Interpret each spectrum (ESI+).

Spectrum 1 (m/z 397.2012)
107.0862(1113) (C8H11+) | 119.0853(2109) (C9H11+) | 133.0646(1534) (C9H9O+) | 135.0800(3191) (C9H11O+) | 149.0951(488) | 171.1165(507) (C13H15+) | 199.1114(620) (C14H15O+ loss of C10H14O4) | 207.1012(2859) (C12H15O3+ loss of C12H14O2) | 263.1275(2959) (C15H19O4+ loss of C9H10O) | 397.2004(9999) (C24H29O5+ precursor)
Best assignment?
Ion formula probably C24H29O5+. Confidence 0.58. Elutes at 64 s.
Candidates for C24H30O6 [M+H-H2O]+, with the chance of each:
- Dimethyldibenzylidene sorbitol, Cc1ccc(C2OC3COC(c4ccc(C)c(C)c4)OC3C(C(O)CO)O2)cc1C (0.10)
- Cc1cc(C)cc(C2OC3COC(c4cc(C)cc(C)c4)OC3C(C(O)CO)O2)c1 (0.03)
- something else (0.87)

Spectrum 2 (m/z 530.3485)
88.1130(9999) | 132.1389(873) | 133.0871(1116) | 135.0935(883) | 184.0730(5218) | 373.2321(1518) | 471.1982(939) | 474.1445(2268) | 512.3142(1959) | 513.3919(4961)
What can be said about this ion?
Low-mass fragments fit 132.1389 C7H18NO+, 88.1130 C5H14N+. Elutes at 60 s.

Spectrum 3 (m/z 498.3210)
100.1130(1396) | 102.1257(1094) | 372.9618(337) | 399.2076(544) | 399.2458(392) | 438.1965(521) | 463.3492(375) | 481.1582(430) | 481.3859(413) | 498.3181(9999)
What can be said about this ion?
Low-mass fragments fit 100.1130 C6H14N+. Elutes at 59 s.

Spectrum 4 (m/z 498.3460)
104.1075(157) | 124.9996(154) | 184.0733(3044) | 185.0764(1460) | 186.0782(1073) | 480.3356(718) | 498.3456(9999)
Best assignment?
Ion formula probably C24H51NO7P+. What was isolated is the M+2 isotope of that ion. Elutes at 86 s.

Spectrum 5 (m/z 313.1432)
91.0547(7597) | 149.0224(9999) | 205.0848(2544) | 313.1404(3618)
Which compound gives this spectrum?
Ion formula probably C19H21O4+. A better scan would help confirm this. Elutes at 61 s.

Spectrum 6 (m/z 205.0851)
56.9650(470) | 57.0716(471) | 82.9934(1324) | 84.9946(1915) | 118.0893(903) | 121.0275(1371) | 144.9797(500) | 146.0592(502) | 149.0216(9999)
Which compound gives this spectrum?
The ion is C12H13O3+. A better scan would help confirm this. Much of the strong signal is not assigned to this ion. Elutes at 66 s.

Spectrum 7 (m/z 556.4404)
89.0603(560) (C4H9O2+) | 133.0858(1219) (C6H13O3+) | 177.1107(746) | 327.2004(243) (C14H31O8+) | 371.2273(4843) (C16H35O9+ loss of C12H27N) | 497.3419(268) | 498.3441(1283) | 526.3011(311) | 539.4151(882) (C28H59O9+ loss of NH3) | 556.4410(9999) (C28H62NO9+ precursor)
Annotation?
[M+NH4]+ of C28H58O9; probably Octaethylene glycol monododecyl ether, CCCCCCCCCCCCOCCOCCOCCOCCOCCOCCOCCOCCO or a near isomer. Class: Organooxygen compounds. Confidence 0.70. Elutes at 92 s.
Candidates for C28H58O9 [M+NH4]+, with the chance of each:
- Octaethylene glycol monododecyl ether, CCCCCCCCCCCCOCCOCCOCCOCCOCCOCCOCCOCCO (0.70)
- something else (0.30)

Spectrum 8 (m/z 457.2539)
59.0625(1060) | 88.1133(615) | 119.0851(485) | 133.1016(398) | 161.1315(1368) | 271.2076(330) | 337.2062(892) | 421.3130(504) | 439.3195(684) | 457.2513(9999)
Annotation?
Low-mass fragments fit 133.1016 C10H13+, 119.0851 C9H11+. Elutes at 54 s.

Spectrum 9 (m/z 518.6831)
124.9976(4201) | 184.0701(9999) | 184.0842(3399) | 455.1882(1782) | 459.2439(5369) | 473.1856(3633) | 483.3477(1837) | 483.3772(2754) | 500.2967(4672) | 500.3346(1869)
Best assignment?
Unassigned. Elutes at 76 s.

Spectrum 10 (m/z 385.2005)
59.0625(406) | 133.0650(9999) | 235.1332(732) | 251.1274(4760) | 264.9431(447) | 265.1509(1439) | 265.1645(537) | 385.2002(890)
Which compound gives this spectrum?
Candidate ion formulas, none certain: C23H29O5+ 0.47. Elutes at 58 s.

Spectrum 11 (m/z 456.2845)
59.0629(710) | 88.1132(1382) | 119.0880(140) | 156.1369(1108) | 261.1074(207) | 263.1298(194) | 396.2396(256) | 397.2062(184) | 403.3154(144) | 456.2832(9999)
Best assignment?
Unassigned. Elutes at 64 s.

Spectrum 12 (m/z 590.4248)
104.1070(174) | 133.0850(282) | 291.2313(581) (C19H31O2+) | 335.2563(196) | 447.2583(322) (C22H39O9+ loss of C9H21N) | 493.4206(187) | 503.3075(162) | 531.2460(1682) | 573.3970(2136) (C31H57O9+ loss of NH3) | 590.4238(9999) (C31H60NO9+ precursor)
Annotation?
Tentatively CCCCCCCCCc1ccc(OCCOCCOCCOCCOCCOCCOCCOCCO)cc1 (C31H56O9, [M+NH4]+). A better scan would help confirm this. Confidence 0.54. Elutes at 84 s.
Candidates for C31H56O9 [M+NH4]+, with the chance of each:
- CCCCCCCCCc1ccc(OCCOCCOCCOCCOCCOCCOCCOCCO)cc1 (0.54)
- CCCCC(CCCC)c1ccc(OCCOCCOCCOCCOCCOCCOCCOCCO)cc1 (0.03)
- something else (0.43)

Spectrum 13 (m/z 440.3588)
89.0599(896) (C4H9O2+) | 133.0862(1113) (C6H13O3+) | 177.1110(735) | 283.1725(3674) | 423.3307(7201) (C22H47O7+ loss of NH3) | 440.3579(9999) (C22H50NO7+ precursor)
Which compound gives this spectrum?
Likely formula C22H46O7 ([M+NH4]+, ion C22H50NO7+). Class: Organooxygen compounds. A better scan would help confirm this. Confidence 0.82. Elutes at 67 s.
Candidates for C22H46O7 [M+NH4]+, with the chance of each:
- CCCCCCCCCCOCCOCCOCCOCCOCCOCCO (0.43)
- CCCCCC(CCC)COCCOCCOCCOCCOCCOCCO (0.04)
- CCCCCCCC(C)COCCOCCOCCOCCOCCOCCO (0.03)
- CC(C)CCCCCCCOCCOCCOCCOCCOCCOCCO (0.03)
- something else (0.47)

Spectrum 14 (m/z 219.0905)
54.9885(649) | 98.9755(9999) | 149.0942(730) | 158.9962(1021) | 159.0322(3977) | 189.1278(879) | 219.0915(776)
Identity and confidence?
Likely metal adduct ion. Confidence 0.71. Elutes at 66 s.

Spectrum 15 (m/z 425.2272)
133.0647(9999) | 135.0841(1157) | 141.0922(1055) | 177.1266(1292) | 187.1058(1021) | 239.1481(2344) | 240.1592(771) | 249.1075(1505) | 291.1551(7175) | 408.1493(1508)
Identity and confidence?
Low-mass fragments fit 141.0922 C8H13O2+. Candidate ion formulas, none certain: C21H33N2O7+ 0.24. Elutes at 74 s.

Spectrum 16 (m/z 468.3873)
89.0605(1112) | 133.0856(1725) | 177.1117(988) | 239.1493(316) (C10H23O6+) | 283.1752(7861) (C12H27O7+ loss of C12H27N) | 451.3629(2849) (C24H51O7+ loss of NH3) | 468.3896(9999) (C24H54NO7+ precursor)
Best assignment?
Tentatively Hexaethylene glycol monododecyl ether, CCCCCCCCCCCCOCCOCCOCCOCCOCCOCCO or a related isomer (C24H50O7, [M+NH4]+). Class: Organooxygen compounds. Confidence 0.51. Elutes at 96 s.
Candidates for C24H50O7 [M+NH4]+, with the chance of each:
- Hexaethylene glycol monododecyl ether, CCCCCCCCCCCCOCCOCCOCCOCCOCCOCCO (0.27)
- CCCCCCCCCCC(C)OCCOCCOCCOCCOCCOCCO (in silico) (0.04)
- CCCCCCCC(CCCC)OCCOCCOCCOCCOCCOCCO (0.03)
- something else (0.66)

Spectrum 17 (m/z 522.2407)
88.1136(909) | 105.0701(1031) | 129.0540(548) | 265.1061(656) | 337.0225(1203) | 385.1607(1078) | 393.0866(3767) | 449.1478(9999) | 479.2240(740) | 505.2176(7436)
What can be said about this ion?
Losses from the precursor: NH3 to 505.2176. Low-mass fragments fit 105.0701 C8H9+. Elutes at 60 s.

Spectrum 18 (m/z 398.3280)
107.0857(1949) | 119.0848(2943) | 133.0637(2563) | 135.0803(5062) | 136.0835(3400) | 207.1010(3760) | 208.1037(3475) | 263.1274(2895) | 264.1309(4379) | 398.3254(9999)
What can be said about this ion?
Ion formula probably C23H44NO4+. Elutes at 67 s.

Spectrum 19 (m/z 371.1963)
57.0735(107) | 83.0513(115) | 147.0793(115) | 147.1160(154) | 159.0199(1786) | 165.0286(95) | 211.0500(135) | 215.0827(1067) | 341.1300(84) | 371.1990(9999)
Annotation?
Likely metal adduct ion. Confidence 0.51. Elutes at 73 s.

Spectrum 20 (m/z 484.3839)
88.1128(794) | 89.0609(503) | 133.0850(782) | 177.1125(552) (C8H17O4+) | 327.2002(2071) (C14H31O8+ loss of C10H23N) | 449.3533(168) | 467.3556(4104) (C24H51O8+ loss of NH3) | 484.3830(9999) (C24H54NO8+ precursor)
What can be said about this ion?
Tentatively CCCCCCCCCCOCCOCCOCCOCCOCCOCCOCCO or a related isomer (C24H50O8, [M+NH4]+). Class: Organooxygen compounds. Confidence 0.56. Elutes at 64 s.
Candidates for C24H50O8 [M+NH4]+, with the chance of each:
- CCCCCCCCCCOCCOCCOCCOCCOCCOCCOCCO (0.56)
- CC(C)CCCCCCCOCCOCCOCCOCCOCCOCCOCCO (0.06)
- something else (0.38)

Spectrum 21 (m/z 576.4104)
233.1911(250) (C16H25O+) | 277.2128(669) | 280.1617(209) | 447.2600(512) (C22H39O9+ loss of C8H19N) | 516.2955(318) | 518.3187(257) | 542.3209(219) | 558.3241(204) | 559.3839(2412) (C30H55O9+ loss of NH3) | 576.4088(9999) (C30H58NO9+ precursor)
Which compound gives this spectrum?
Tentatively Anapoe-X-114, CC(C)(C)CC(C)(C)c1ccc(OCCOCCOCCOCCOCCOCCOCCOCCO)cc1 (C30H54O9, [M+NH4]+). Class: Benzene and substituted derivatives. A better scan would help confirm this. Confidence 0.69. Elutes at 70 s.
Candidates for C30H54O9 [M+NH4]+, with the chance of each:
- Anapoe-X-114, CC(C)(C)CC(C)(C)c1ccc(OCCOCCOCCOCCOCCOCCOCCOCCO)cc1 (0.69)
- CCCCCCCCc1ccc(OCCOCCOCCOCCOCCOCCOCCOCCO)cc1 (0.03)
- something else (0.28)

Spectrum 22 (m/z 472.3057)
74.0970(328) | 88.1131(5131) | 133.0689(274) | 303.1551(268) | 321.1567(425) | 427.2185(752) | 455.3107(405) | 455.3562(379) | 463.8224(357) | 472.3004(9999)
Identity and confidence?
Low-mass fragments fit 88.1131 C5H14N+, 74.0970 C4H12N+. Elutes at 54 s.

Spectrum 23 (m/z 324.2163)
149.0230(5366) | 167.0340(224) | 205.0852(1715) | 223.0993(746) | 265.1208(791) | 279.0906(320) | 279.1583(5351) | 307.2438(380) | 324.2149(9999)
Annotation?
Candidate ion formulas, none certain: C18H30NO4+ 0.65. If C18H30NO4+: main product ions: 279.1583 C16H23O4+, 167.0340 C8H7O4+, 149.0230 C8H5O3+. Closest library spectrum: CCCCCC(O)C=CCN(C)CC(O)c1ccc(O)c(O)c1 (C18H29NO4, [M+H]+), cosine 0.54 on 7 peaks; too weak to name it. Elutes at 67 s.

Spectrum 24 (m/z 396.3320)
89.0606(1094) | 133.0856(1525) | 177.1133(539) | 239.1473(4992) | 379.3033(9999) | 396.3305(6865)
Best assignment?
Ion formula probably C20H46NO6+. A better scan would help confirm this. Elutes at 69 s.

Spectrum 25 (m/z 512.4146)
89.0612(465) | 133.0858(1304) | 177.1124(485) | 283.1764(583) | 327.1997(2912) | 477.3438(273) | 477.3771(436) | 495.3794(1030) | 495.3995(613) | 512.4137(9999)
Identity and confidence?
Ion formula probably C26H58NO8+. A better scan would help confirm this. Elutes at 59 s.

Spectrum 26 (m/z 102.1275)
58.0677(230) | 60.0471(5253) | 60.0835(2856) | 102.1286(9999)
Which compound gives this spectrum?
Ion formula probably C6H16N+. Elutes at 61 s.

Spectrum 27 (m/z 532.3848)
104.1070(544) | 133.0849(332) | 165.0908(353) (C10H13O2+) | 177.1104(234) | 233.1903(335) (C16H25O+ from *CCOc1ccc(C(C)(C)CC(C)(C)C)cc1) | 277.2155(671) (C18H29O2+ from *CCOCCOc1ccc(C(C)(C)CC(C)(C)C)cc1) | 403.2337(1106) (C20H35O8+ from *c1ccc(OCCOCCOCCOCCOCCOCCOCCO)cc1) | 473.2076(2381) | 515.3577(3231) (C28H51O8+ loss of NH3) | 532.3832(9999) (C28H54NO8+ precursor)
Which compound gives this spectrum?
[M+NH4]+ of C28H50O8, probably CC(C)(C)CC(C)(C)c1ccc(OCCOCCOCCOCCOCCOCCOCCO)cc1. Class: Benzene and substituted derivatives. Confidence 0.71. Elutes at 69 s.
Candidates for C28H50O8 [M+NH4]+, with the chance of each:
- CC(C)(C)CC(C)(C)c1ccc(OCCOCCOCCOCCOCCOCCOCCO)cc1 (0.71)
- CCCCCC(C)(C)c1ccc(OCCOCCOCCOCCOCCOCCOCCO)cc1 (0.03)
- something else (0.26)

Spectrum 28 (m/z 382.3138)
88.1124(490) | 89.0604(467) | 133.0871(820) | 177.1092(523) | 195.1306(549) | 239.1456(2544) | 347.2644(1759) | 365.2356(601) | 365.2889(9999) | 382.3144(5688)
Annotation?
Losses from the precursor: NH3 to 365.2889. Low-mass fragments fit 133.0871 C6H13O3+. Elutes at 53 s.

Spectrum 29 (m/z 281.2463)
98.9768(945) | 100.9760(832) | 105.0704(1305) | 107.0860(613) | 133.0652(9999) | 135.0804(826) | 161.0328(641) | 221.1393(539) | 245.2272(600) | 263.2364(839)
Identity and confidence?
Candidate ion formulas, none certain: C18H33O2+ 0.87. The first would be C18H32O2 as [M+H]+. If C18H33O2+: fragments: 263.2364 C18H31O+, 245.2272 C18H29+, 135.0804 C9H11O+, 107.0860 C8H11+, 105.0704 C8H9+. Elutes at 56 s.

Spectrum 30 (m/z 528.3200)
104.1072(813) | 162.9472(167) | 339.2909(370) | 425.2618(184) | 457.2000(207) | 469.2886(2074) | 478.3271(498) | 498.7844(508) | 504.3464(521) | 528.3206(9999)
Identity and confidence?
Low-mass fragments fit 104.1072 C5H14NO+. Elutes at 100 s.

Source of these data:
Organism or sample type: Rattus norvegicus
Treatment: untrained control
Strain: high responder to training (HRT)
Method: RP LC-QTOF
Sex: Female
Material: plasma
Time: 106 week of age
Title: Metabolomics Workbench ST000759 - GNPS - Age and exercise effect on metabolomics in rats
